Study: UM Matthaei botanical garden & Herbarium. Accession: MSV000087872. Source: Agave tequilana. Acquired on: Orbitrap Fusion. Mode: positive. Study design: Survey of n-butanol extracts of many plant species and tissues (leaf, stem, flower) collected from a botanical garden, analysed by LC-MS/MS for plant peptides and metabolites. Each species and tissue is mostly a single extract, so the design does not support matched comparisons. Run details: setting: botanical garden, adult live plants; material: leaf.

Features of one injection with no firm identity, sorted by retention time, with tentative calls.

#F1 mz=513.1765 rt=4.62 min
(77.1069, 5%)
(107.0495, 7%) [C7H7O+]
(107.8750, 5%)
(144.0930, 6%)
(147.0455, 6%)
(167.0341, 11%) [C8H7O4+]
(167.0703, 29%) [C9H11O3+]
(172.0976, 6%)
(177.0545, 27%) [C10H9O3+]
(179.0338, 20%) [C9H7O4+]
(191.0338, 7%) [C10H7O4+]
(209.0813, 23%) [C11H13O4+]
(221.0436, 39%) [C11H9O5+]
(227.0909, 16%) [C11H15O5+]
(266.7926, 7%)
(287.0912, 100%) [C16H15O5+]
(299.0915, 15%) [C17H15O5+]
(325.0704, 8%) [C18H13O6+]
(339.1764, 6%)
(341.1010, 18%) [C19H17O6+]
(345.0966, 24%) [C18H17O7+]
(357.0967, 69%) [C19H17O7+]
(361.0694, 7%)
(377.0637, 31%)
(465.1532, 17%) [C26H25O8+ loss of CH4O2]
(477.1541, 66%) [C27H25O8+ loss of 2 H2O]
(495.1637, 27%) [C27H27O9+ loss of H2O]
(513.1773, 44%) [C27H29O10+ (precursor)]
Ion C27H29O10+, likely [M+H]+ of C27H28O10; structure open.

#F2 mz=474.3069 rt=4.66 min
(66.0251, 4%)
(74.0607, 10%) [C3H8NO+]
(85.0289, 7%) [C4H5O2+]
(127.0390, 6%) [C6H7O3+]
(154.9450, 5%)
(291.0754, 4%)
(294.2430, 26%) [C18H32NO2+]
(312.2527, 59%) [C18H34NO3+]
(353.0949, 5%)
(383.1468, 5%)
(443.8707, 5%)
(474.3073, 100%) [C24H44NO8+ (precursor)]
Best ion formula, uncertain: C24H44NO8+. Class: Fatty Acyls.

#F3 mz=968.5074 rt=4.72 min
(85.0292, 5%) [C4H5O2+]
(85.0656, 3%)
(97.0657, 1%)
(115.0756, 3%)
(127.0394, 3%)
(145.0500, 5%) [C6H9O4+]
(147.1172, 1%)
(163.0609, 3%)
(201.1286, 1%)
(213.1629, 2%)
(215.1437, 4%) [C15H19O+]
(223.1478, 1%)
(226.8746, 1%)
(231.1758, 1%)
(253.1965, 2%)
(255.2107, 8%) [C19H27+]
(257.1910, 1%)
(269.1924, 2%)
(271.2058, 2%)
(273.2207, 3%)
(275.2010, 2%)
(279.2104, 17%) [C21H27+]
(297.2211, 79%) [C21H29O+]
(315.2318, 92%) [C21H31O2+]
(325.1135, 1%)
(333.2416, 14%) [C21H33O3+]
(351.2527, 100%) [C21H35O4+]
(513.3054, 53%) [C27H45O9+]
(759.0867, 1%)
(784.0474, 2%)
Best ion formula, uncertain: C45H78NO21+.

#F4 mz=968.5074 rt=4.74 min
(85.0290, 7%) [C4H5O2+]
(85.0654, 4%)
(100.8927, 3%)
(127.0388, 4%)
(145.0493, 6%) [C6H9O4+]
(215.1431, 5%) [C15H19O+]
(255.2100, 7%) [C19H27+]
(279.2102, 13%) [C21H27+]
(297.2209, 79%) [C21H29O+]
(297.2531, 6%)
(309.0718, 4%)
(315.2318, 84%) [C21H31O2+]
(333.2410, 12%)
(341.0584, 4%)
(351.2527, 100%) [C21H35O4+]
(513.3058, 53%) [C27H45O9+]
(543.9969, 4%)
(680.8538, 5%)
Best ion formula, uncertain: C45H78NO21+.

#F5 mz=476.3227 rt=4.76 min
(75.0467, 1%)
(85.0288, 3%) [C4H5O2+]
(105.1073, 1%)
(116.0711, 1%)
(127.0392, 1%)
(145.0494, 1%)
(197.2085, 1%)
(296.2581, 12%) [C18H34NO2+]
(314.2687, 37%) [C18H36NO3+]
(315.1230, 7%)
(341.3918, 1%)
(374.4129, 1%)
(406.7652, 1%)
(458.3066, 2%)
(476.3218, 100%) [C24H46NO8+ (precursor)]
Ion C24H46NO8+, likely [M+H]+ of C24H45NO8; structure open.

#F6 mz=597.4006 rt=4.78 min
(67.0548, 4%) [C5H7+]
(81.0705, 26%) [C6H9+]
(85.0289, 15%) [C4H5O2+]
(97.0290, 4%)
(99.0809, 95%) [C6H11O+]
(109.1015, 23%) [C8H13+]
(121.1019, 7%) [C9H13+]
(127.1119, 12%) [C8H15O+]
(133.1006, 4%) [C10H13+]
(137.0964, 5%) [C9H13O+]
(138.0250, 4%)
(145.0488, 6%) [C6H9O4+]
(147.1170, 6%) [C11H15+]
(153.1272, 3%)
(157.1012, 5%) [C12H13+]
(162.8831, 3%)
(167.0700, 5%) [C9H11O3+]
(167.1439, 4%) [C11H19O+]
(168.1467, 4%)
(185.1322, 4%)
(213.1640, 9%) [C16H21+]
(219.1749, 6%) [C15H23O+]
(220.1779, 4%)
(239.1792, 5%) [C18H23+]
(253.1952, 23%) [C19H25+]
(255.2107, 25%) [C19H27+]
(257.1905, 5%) [C18H25O+]
(271.2057, 100%) [C19H27O+]
(273.2217, 10%) [C19H29O+]
(283.2423, 13%) [C21H31+]
(332.3278, 4%)
(363.3008, 4%)
(381.3141, 34%)
(399.3250, 50%) [C27H43O2+]
(417.3365, 39%) [C27H45O3+]
(427.0430, 4%)
Ion C33H57O9+, likely [M+H]+ of C33H56O9; structure open. Class: Steroids and steroid derivatives.

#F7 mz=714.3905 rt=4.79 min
(60.0695, 3%)
(62.9375, 4%)
(85.0287, 5%) [C4H5O2+]
(109.1013, 9%) [C8H13+]
(121.1013, 5%) [C9H13+]
(139.1114, 5%) [C9H15O+]
(151.1121, 6%) [C10H15O+]
(221.1884, 5%)
(231.1729, 6%)
(247.1694, 23%) [C16H23O2+]
(249.1845, 5%) [C16H25O2+]
(254.2328, 4%)
(267.9650, 4%)
(273.2201, 7%)
(279.1953, 11%) [C17H27O3+]
(283.2062, 5%) [C20H27O+]
(291.2311, 7%) [C19H31O2+]
(301.2156, 15%) [C20H29O2+]
(309.2425, 26%) [C19H33O3+]
(315.8629, 4%)
(317.2128, 6%)
(317.9166, 5%)
(319.2262, 53%) [C20H31O3+]
(335.2213, 7%) [C20H31O4+]
(336.2240, 6%)
(337.2370, 100%) [C20H33O4+]
(355.2484, 29%) [C20H35O5+]
(443.3277, 5%)
(589.9373, 5%)
Ion C32H60NO16+, likely [M+NH4]+ of C32H56O16; structure open.

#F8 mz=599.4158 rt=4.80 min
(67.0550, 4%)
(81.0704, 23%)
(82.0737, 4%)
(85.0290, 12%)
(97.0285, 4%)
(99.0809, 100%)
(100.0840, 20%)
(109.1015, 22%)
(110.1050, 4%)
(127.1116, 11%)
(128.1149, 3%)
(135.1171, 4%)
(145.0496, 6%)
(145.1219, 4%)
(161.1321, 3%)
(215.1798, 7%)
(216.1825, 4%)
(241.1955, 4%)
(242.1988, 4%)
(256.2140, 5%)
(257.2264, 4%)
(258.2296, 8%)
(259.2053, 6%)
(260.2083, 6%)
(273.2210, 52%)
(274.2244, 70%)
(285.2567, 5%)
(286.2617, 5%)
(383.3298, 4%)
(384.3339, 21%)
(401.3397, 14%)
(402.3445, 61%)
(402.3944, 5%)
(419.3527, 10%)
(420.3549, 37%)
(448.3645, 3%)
Ion C33H59O9+, likely [M+H]+ of C33H58O9; structure open.

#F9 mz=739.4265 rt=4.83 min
(61.0292, 6%) [C2H5O2+]
(69.0341, 3%)
(69.0706, 10%) [C5H9+]
(81.0705, 2%)
(85.0290, 21%) [C4H5O2+]
(91.0395, 12%) [C3H7O3+]
(97.0288, 9%) [C5H5O2+]
(97.0653, 4%) [C6H9O+]
(107.0859, 6%) [C8H11+]
(109.0650, 9%) [C7H9O+]
(109.1015, 5%) [C8H13+]
(115.0757, 18%) [C6H11O2+]
(121.1014, 6%) [C9H13+]
(127.0391, 9%) [C6H7O3+]
(131.0856, 3%)
(133.1011, 4%)
(145.0496, 11%) [C6H9O4+]
(145.1007, 4%)
(147.1170, 7%) [C11H15+]
(149.1322, 3%)
(157.1012, 13%) [C12H13+]
(159.1168, 6%) [C12H15+]
(167.1067, 10%) [C10H15O2+]
(171.1168, 4%)
(173.1326, 3%)
(253.1949, 100%) [C19H25+]
(255.2105, 9%) [C19H27+]
(271.2054, 61%) [C19H27O+]
(273.2212, 3%)
(283.2418, 9%) [C21H31+]
(379.2989, 3%)
(397.3093, 4%) [C27H41O2+]
(415.3206, 12%) [C27H43O3+]
(433.2587, 30%) [C25H37O6+]
(577.3730, 26%) [C33H53O8+]
(739.4316, 3%) [C39H63O13+ (precursor)]
[M+H-H2O]+ of C39H64O14; a weak lead is CC(CCC1(O)OC2CC3C4CC=C5CC(OC6OC(CO)C(O)C(O)C6O)CCC5(C)C4CCC3(C)C2C1C)COC1OC(CO)C(O)C(O)C1O or something close to it. Class: Steroids and steroid derivatives.
Possible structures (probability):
CC(CCC1(O)OC2CC3C4CC=C5CC(OC6OC(CO)C(O)C(O)C6O)CCC5(C)C4CCC3(C)C2C1C)COC1OC(CO)C(O)C(O)C1O as [M+H-H2O]+ (0.13)
Funkioside C, CC1CCC2(OC1)OC1CC3C4CC=C5CC(OC6OC(CO)C(OC7OC(CO)C(O)C(O)C7O)C(O)C6O)CCC5(C)C4CCC3(C)C1C2C as [M+H]+ (0.13)
Melongoside F, CC1CCC2(OC1)OC1CC3C4CC=C5CC(OC6OC(CO)C(O)C(O)C6OC6OC(CO)C(O)C(O)C6O)CCC5(C)C4CCC3(C)C1C2C as [M+H]+ (0.07)
CC1CCC2(OC1)OC1CC3C4CC=C5CC(OC6OC(CO)C(O)C(OC7OC(CO)C(O)C(O)C7O)C6O)CCC5(C)C4CCC3(C)C1C2C as [M+H]+ (0.04)
none of these (0.63)

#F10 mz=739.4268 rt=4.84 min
(61.0291, 5%) [C2H5O2+]
(69.0343, 4%) [C4H5O+]
(69.0706, 16%) [C5H9+]
(73.0295, 3%)
(81.0709, 4%)
(85.0290, 25%) [C4H5O2+]
(86.0898, 3%)
(91.0395, 10%) [C3H7O3+]
(97.0286, 6%) [C5H5O2+]
(97.0652, 5%) [C6H9O+]
(109.0649, 10%) [C7H9O+]
(115.0757, 17%) [C6H11O2+]
(121.1015, 3%)
(127.0387, 10%) [C6H7O3+]
(133.1016, 6%) [C10H13+]
(135.1177, 3%)
(145.0497, 9%) [C6H9O4+]
(147.1168, 5%) [C11H15+]
(157.1012, 13%) [C12H13+]
(159.1169, 6%) [C12H15+]
(167.1066, 12%) [C10H15O2+]
(171.1171, 4%)
(176.9397, 3%)
(211.1489, 3%)
(253.1948, 100%) [C19H25+]
(255.2101, 11%) [C19H27+]
(271.2052, 69%) [C19H27O+]
(283.2422, 6%) [C21H31+]
(379.2964, 4%)
(397.3092, 5%) [C27H41O2+]
(415.3203, 15%) [C27H43O3+]
(433.2585, 31%) [C25H37O6+]
(577.3738, 38%) [C33H53O8+]
(633.2369, 4%)
(687.7784, 3%)
(739.4214, 4%) [C39H63O13+ (precursor)]
[M+H-H2O]+ of C39H64O14; a weak lead is CC(CCC1(O)OC2CC3C4CC=C5CC(OC6OC(CO)C(O)C(O)C6O)CCC5(C)C4CCC3(C)C2C1C)COC1OC(CO)C(O)C(O)C1O or something close to it. Class: Steroids and steroid derivatives.
Possible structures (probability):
CC(CCC1(O)OC2CC3C4CC=C5CC(OC6OC(CO)C(O)C(O)C6O)CCC5(C)C4CCC3(C)C2C1C)COC1OC(CO)C(O)C(O)C1O as [M+H-H2O]+ (0.12)
Funkioside C, CC1CCC2(OC1)OC1CC3C4CC=C5CC(OC6OC(CO)C(OC7OC(CO)C(O)C(O)C7O)C(O)C6O)CCC5(C)C4CCC3(C)C1C2C as [M+H]+ (0.12)
Melongoside F, CC1CCC2(OC1)OC1CC3C4CC=C5CC(OC6OC(CO)C(O)C(O)C6OC6OC(CO)C(O)C(O)C6O)CCC5(C)C4CCC3(C)C1C2C as [M+H]+ (0.07)
CC1CCC2(OC1)OC1CC3C4CC=C5CC(OC6OC(CO)C(O)C(OC7OC(CO)C(O)C(O)C7O)C6O)CCC5(C)C4CCC3(C)C1C2C as [M+H]+ (0.04)
none of these (0.65)

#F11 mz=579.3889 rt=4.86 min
(69.0705, 5%) [C5H9+]
(85.0289, 5%) [C4H5O2+]
(97.0289, 1%)
(97.0651, 2%)
(109.0651, 2%)
(115.0756, 10%) [C6H11O2+]
(121.1014, 1%)
(127.0392, 2%)
(135.1168, 1%)
(145.0494, 2%)
(147.1168, 1%)
(159.1171, 1%)
(161.1325, 9%) [C12H17+]
(163.1114, 1%)
(167.1067, 5%) [C10H15O2+]
(255.2105, 16%) [C19H27+]
(273.2210, 100%) [C19H29O+]
(285.2580, 2%)
(399.3248, 1%)
(417.3360, 24%) [C27H45O3+]
(435.2755, 1%)
(579.3887, 6%) [C33H55O8+ (precursor)]
[M+H]+ of C33H54O8; a weak lead is Timosaponin a1, CC1CCC2(OC1)OC1CC3C4CCC5CC(OC6OC(CO)C(O)C(O)C6O)CCC5(C)C4CCC3(C)C1C2C or something close to it.
Possible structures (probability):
Timosaponin a1, CC1CCC2(OC1)OC1CC3C4CCC5CC(OC6OC(CO)C(O)C(O)C6O)CCC5(C)C4CCC3(C)C1C2C as [M+H]+ (0.50)
Asparagoside B, CC(CCC1(O)OC2CC3C4CCC5CC(O)CCC5(C)C4CCC3(C)C2C1C)COC1OC(CO)C(O)C(O)C1O as [M+H-H2O]+ (0.05)
CC1CCC2(OC1)OC1CC3C4CCC5CC(OC(O)C(O)=C(O)C(O)CCO)CCC5(C)C4CCC3(C)C1C2C as [M+H]+ (0.03)
none of these (0.42)

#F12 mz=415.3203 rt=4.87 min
(69.0706, 24%) [C5H9+]
(81.0704, 7%) [C6H9+]
(85.0655, 12%) [C5H9O+]
(97.0649, 9%) [C6H9O+]
(107.0854, 8%) [C8H11+]
(109.1014, 5%) [C8H13+]
(115.0756, 12%) [C6H11O2+]
(121.1012, 8%) [C9H13+]
(125.0960, 6%) [C8H13O+]
(127.0387, 6%) [C6H7O3+]
(135.1164, 5%) [C10H15+]
(145.1015, 7%) [C11H13+]
(147.1163, 11%) [C11H15+]
(151.1117, 4%) [C10H15O+]
(157.1008, 7%) [C12H13+]
(159.1162, 8%) [C12H15+]
(161.1323, 21%) [C12H17+]
(163.1115, 14%) [C11H15O+]
(167.0702, 15%) [C9H11O3+]
(173.1326, 5%) [C13H17+]
(181.0488, 10%)
(181.1219, 8%) [C11H17O2+]
(195.0647, 9%)
(215.1783, 10%)
(233.0803, 4%)
(253.1949, 48%) [C19H25+]
(255.2107, 19%) [C19H27+]
(269.1889, 5%)
(271.2054, 97%) [C19H27O+]
(273.2212, 89%) [C19H29O+]
(283.2419, 20%) [C21H31+]
(301.2520, 13%) [C21H33O+]
(353.2648, 10%)
(379.2982, 7%)
(397.3093, 33%) [C27H41O2+ loss of H2O]
(415.3190, 100%) [C27H43O3+ (precursor)]
Ion C27H43O3+, likely [M+H]+ of C27H42O3; structure open.
Possible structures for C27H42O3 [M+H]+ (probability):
Smilagenone, CC1CCC2(OC1)OC1CC3C4CCC5CC(=O)CCC5(C)C4CCC3(C)C1C2C (0.17)
CC1COC23OC4CC5C6CCC7CC(O)CCC7(C)C6CCC5(C)C4C2(C)C3C1 (0.06)
CC1CCC2(OC1)OC1C(=O)C3C4CCC5CCCCC5(C)C4CCC3(C)C1C2C (0.05)
none of these (0.72)

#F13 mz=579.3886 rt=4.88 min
(69.0705, 5%) [C5H9+]
(85.0290, 5%) [C4H5O2+]
(97.0291, 2%)
(97.0651, 2%)
(109.0651, 3%)
(115.0756, 12%) [C6H11O2+]
(121.1013, 1%)
(127.0391, 3%)
(135.1165, 1%)
(145.0493, 3%)
(147.1170, 2%)
(159.1166, 1%)
(161.1324, 9%) [C12H17+]
(167.1064, 6%) [C10H15O2+]
(255.2105, 17%) [C19H27+]
(273.2210, 100%) [C19H29O+]
(285.2577, 2%)
(399.3212, 2%)
(417.3360, 24%) [C27H45O3+]
(579.3895, 6%) [C33H55O8+ (precursor)]
[M+H]+ of C33H54O8; a weak lead is Timosaponin a1, CC1CCC2(OC1)OC1CC3C4CCC5CC(OC6OC(CO)C(O)C(O)C6O)CCC5(C)C4CCC3(C)C1C2C or something close to it.
Possible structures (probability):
Timosaponin a1, CC1CCC2(OC1)OC1CC3C4CCC5CC(OC6OC(CO)C(O)C(O)C6O)CCC5(C)C4CCC3(C)C1C2C as [M+H]+ (0.50)
Asparagoside B, CC(CCC1(O)OC2CC3C4CCC5CC(O)CCC5(C)C4CCC3(C)C2C1C)COC1OC(CO)C(O)C(O)C1O as [M+H-H2O]+ (0.05)
CC1CCC2(OC1)OC1CC3C4CCC5CC(OC(O)C(O)=C(O)C(O)CCO)CCC5(C)C4CCC3(C)C1C2C as [M+H]+ (0.03)
none of these (0.42)

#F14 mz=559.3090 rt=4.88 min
(69.0053, 1%)
(69.0706, 1%)
(85.0288, 1%)
(91.1144, 1%)
(98.9736, 1%)
(109.0649, 1%)
(109.1016, 1%)
(111.0856, 1%)
(115.0755, 1%)
(127.0388, 1%)
(147.1166, 1%)
(147.9902, 1%)
(157.1009, 1%)
(217.1578, 1%)
(235.1693, 2%) [C15H23O2+]
(253.1952, 11%) [C19H25+]
(255.2093, 1%)
(309.1036, 1%)
(374.8937, 1%)
(379.2460, 1%)
(397.2564, 47%) [C20H38NaO6+]
(397.3081, 3%)
(501.2662, 3%) [C23H42NaO10+ loss of C3H6O]
(541.3054, 1%)
(545.5452, 1%)
(559.3079, 100%) [C26H48NaO11+ (precursor)]
Best ion formula, uncertain: C26H48NaO11+. This scan alone may not settle the call.

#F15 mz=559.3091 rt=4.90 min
(50.0120, 1%)
(69.0706, 1%)
(73.0234, 1%)
(85.0290, 1%)
(109.1013, 2%) [C8H13+]
(115.0753, 1%)
(126.0001, 1%)
(137.0591, 1%)
(147.1174, 1%) [C11H15+]
(157.1015, 1%)
(205.7583, 1%)
(211.1331, 1%)
(235.1696, 3%) [C15H23O2+]
(253.1949, 16%) [C19H25+]
(326.2640, 1%)
(397.2563, 36%) [C20H38NaO6+]
(397.3096, 5%)
(501.2659, 3%) [C23H42NaO10+ loss of C3H6O]
(559.3083, 100%) [C26H48NaO11+ (precursor)]
Best ion formula, uncertain: C26H48NaO11+. This scan alone may not settle the call.
